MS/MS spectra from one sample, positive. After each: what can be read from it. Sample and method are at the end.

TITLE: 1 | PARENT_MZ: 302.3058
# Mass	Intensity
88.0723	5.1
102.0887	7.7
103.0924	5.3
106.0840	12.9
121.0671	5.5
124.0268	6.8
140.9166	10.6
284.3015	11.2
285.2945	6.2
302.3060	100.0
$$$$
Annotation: Tentative composition C18H40NO2+. Retention time: 5.8 min.

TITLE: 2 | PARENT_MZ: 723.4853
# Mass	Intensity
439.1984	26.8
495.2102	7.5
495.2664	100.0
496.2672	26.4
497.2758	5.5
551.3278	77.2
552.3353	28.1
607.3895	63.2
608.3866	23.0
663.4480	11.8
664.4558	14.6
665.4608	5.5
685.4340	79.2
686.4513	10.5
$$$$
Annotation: Tentative composition C39H73NaO8P+. This ion alone may not settle the call. Much of the strong signal is not assigned to this ion. Retention time: 10.0 min.

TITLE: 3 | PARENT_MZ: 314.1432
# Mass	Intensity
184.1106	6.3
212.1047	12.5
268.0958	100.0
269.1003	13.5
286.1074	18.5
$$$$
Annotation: Likely calcium adduct ion: CaC17H24NO2+. (p = 0.59). Retention time: 5.5 min.

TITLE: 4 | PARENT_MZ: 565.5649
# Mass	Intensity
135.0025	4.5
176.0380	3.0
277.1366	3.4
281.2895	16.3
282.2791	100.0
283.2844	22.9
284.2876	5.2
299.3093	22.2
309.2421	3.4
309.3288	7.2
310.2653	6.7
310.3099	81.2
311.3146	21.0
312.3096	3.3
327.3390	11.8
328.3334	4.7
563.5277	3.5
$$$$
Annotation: Fragment formulas: 327.3390 C20H43N2O+, 310.3099 C20H40NO+, 282.2791 C18H36NO+. [M+H]+ of C36H72N2O2; probably N-[2-(hexadecanoylamino)ethyl]octadecanamide, CCCCCCCCCCCCCCCCCC(=O)NCCNC(=O)CCCCCCCCCCCCCCC or a near isomer. Likely class: Fatty Acyls. (p = 0.73). Retention time: 11.4 min.
Candidates for C36H72N2O2 [M+H]+, with the chance of each: N-[2-(hexadecanoylamino)ethyl]octadecanamide, CCCCCCCCCCCCCCCCCC(=O)NCCNC(=O)CCCCCCCCCCCCCCC (0.73); other (0.27)

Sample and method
Source: Homo sapiens
Acquired on: maXis
Study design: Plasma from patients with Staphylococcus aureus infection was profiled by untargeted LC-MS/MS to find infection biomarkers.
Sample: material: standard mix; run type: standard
Data set: S aureus infection biomarkers
